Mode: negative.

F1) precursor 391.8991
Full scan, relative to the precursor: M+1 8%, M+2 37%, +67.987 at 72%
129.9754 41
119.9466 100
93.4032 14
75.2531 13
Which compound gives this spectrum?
Reads as inorganic or metal-containing ion. Estimated probability 0.80. It comes off at 19.8 min. Collision energy 25.

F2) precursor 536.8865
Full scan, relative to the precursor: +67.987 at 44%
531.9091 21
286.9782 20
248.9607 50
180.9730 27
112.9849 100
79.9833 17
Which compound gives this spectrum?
Reads as inorganic or metal-containing ion. Estimated probability 0.80. It comes off at 19.8 min. Collision energy 25.

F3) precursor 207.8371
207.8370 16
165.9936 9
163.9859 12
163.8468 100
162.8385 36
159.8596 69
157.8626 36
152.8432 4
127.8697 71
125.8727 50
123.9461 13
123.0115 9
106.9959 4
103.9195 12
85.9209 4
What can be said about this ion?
Reads as inorganic or metal-containing ion. Estimated probability 0.80. It comes off at 19.8 min. Collision energy 25.

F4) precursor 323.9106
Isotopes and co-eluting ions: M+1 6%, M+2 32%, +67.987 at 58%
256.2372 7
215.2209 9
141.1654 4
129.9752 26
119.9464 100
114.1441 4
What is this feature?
Reads as inorganic or metal-containing ion. Estimated probability 0.80. It comes off at 19.8 min. Collision energy 25.

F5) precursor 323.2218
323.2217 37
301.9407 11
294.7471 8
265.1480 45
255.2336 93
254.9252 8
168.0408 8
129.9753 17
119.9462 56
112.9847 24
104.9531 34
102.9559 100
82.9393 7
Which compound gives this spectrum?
Tentative composition C17H32NaO4-. Another ion of the same compound would help confirm this. Much of the strong signal is not assigned to this ion. The spectrum may be mixed. It comes off at 19.9 min. Collision energy 25.

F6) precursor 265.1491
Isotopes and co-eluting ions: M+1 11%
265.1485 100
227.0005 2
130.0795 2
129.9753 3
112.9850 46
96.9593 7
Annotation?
Reads as inorganic or metal-containing ion. Estimated probability 0.80. It comes off at 19.9 min. Collision energy 25.

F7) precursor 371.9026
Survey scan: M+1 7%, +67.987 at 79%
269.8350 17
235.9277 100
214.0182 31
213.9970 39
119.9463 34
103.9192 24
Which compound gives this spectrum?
Reads as inorganic or metal-containing ion. A better scan would help confirm this. Estimated probability 0.78. It comes off at 19.9 min. Collision energy 25.

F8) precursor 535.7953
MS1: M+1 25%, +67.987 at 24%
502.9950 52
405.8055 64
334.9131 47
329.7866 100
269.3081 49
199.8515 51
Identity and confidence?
Reads as inorganic or metal-containing ion. A better scan would help confirm this. Estimated probability 0.78. It comes off at 19.9 min. Collision energy 25.

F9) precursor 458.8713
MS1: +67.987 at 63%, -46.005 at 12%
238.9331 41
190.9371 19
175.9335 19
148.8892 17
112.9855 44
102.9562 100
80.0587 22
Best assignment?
Reads as inorganic or metal-containing ion. Estimated probability 0.80. It comes off at 19.9 min. Collision energy 25.

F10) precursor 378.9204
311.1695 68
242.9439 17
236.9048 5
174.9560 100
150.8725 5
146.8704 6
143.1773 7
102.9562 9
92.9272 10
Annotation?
Reads as inorganic or metal-containing ion. Estimated probability 0.80. The spectrum may be mixed. It comes off at 19.9 min. Collision energy 25.

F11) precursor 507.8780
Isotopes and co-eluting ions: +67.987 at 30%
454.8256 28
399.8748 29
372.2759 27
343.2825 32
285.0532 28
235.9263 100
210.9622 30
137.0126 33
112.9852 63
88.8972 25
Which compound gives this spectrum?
Reads as inorganic or metal-containing ion. Estimated probability 0.65. It comes off at 19.9 min. Collision energy 25.

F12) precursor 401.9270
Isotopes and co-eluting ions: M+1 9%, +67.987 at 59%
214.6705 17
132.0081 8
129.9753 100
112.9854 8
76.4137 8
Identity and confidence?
Reads as salt cluster ion (C5H5NO13Na5-). A better scan would help confirm this. Estimated probability 0.94. It comes off at 20.0 min. Collision energy 25.

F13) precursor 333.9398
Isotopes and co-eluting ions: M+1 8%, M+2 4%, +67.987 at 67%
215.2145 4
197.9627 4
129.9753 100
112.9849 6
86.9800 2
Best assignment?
Reads as inorganic or metal-containing ion. A better scan would help confirm this. Estimated probability 0.78. It comes off at 20.0 min. Collision energy 25.

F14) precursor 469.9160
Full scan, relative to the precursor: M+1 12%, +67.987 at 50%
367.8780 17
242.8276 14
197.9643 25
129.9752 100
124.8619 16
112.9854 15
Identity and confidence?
Reads as salt cluster ion (C6H6NO15Na6-). Estimated probability 0.76. It comes off at 20.0 min. Collision energy 25.

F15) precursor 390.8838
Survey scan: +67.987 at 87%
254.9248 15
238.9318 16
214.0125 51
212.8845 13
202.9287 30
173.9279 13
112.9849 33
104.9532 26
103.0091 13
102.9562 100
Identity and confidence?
Reads as inorganic or metal-containing ion. Estimated probability 0.80. It comes off at 20.0 min. Collision energy 25.

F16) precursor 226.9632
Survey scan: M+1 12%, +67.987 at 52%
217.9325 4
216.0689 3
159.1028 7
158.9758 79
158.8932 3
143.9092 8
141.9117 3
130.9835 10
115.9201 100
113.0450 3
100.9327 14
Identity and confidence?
Reads as inorganic or metal-containing ion. Estimated probability 0.80. It comes off at 20.0 min. Collision energy 25.

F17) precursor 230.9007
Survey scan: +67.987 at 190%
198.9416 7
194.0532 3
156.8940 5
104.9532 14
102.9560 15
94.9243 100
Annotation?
Reads as inorganic or metal-containing ion. Estimated probability 0.80. It comes off at 20.0 min. Collision energy 25.

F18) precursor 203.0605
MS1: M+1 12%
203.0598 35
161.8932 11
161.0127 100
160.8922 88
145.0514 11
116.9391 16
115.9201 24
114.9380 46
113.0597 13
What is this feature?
Mass differences fit C3H6 to 161.0127. No formula scored well. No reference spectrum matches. It comes off at 20.0 min. Collision energy 25.

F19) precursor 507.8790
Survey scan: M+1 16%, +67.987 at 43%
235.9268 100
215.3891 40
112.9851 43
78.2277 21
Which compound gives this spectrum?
Reads as inorganic or metal-containing ion. Estimated probability 0.80. It comes off at 20.0 min. Collision energy 25.

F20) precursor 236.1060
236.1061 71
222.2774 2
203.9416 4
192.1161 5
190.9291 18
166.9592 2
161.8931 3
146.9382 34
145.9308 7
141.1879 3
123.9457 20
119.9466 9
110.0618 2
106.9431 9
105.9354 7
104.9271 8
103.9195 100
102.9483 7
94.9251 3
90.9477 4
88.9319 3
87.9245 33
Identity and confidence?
Reads as inorganic or metal-containing ion. Estimated probability 0.80. The spectrum may be mixed. It comes off at 20.1 min. Collision energy 25.

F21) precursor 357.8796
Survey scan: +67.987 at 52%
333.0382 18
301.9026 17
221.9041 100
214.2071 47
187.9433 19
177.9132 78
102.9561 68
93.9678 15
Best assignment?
Reads as inorganic or metal-containing ion. Estimated probability 0.80. It comes off at 20.1 min. Collision energy 25.

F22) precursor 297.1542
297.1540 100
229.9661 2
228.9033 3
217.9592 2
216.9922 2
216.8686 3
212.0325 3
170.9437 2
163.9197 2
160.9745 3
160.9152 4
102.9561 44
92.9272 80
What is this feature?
Reads as inorganic or metal-containing ion. Estimated probability 0.80. The spectrum may be mixed. It comes off at 20.1 min. Collision energy 25.

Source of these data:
Sample origin: Homo sapiens
Mass spectrometer: ABI Sciex 6600 TripleTOF
Study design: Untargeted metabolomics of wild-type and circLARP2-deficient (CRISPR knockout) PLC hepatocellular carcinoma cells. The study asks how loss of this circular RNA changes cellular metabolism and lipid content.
Material: Cultured cells
Genotype: wild type
Strain: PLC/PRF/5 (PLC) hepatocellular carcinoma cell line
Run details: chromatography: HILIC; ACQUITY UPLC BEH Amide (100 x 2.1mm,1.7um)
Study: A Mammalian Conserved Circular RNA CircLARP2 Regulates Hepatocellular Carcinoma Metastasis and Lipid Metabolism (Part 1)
